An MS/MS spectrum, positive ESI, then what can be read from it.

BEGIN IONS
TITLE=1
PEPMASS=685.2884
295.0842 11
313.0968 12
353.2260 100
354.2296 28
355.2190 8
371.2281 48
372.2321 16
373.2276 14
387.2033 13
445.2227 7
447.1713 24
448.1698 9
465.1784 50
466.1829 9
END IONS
Candidate ion formulas, none certain: C42H41N2O7+ 0.08. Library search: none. Elutes at 4.9 min.

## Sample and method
Species: Homo sapiens
Instrument: maXis
Study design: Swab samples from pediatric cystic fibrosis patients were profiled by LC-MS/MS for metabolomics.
Clinical group: pediatric cystic fibrosis
Method: maXis LC-MS/MS
Dataset: Pediatric CF samples
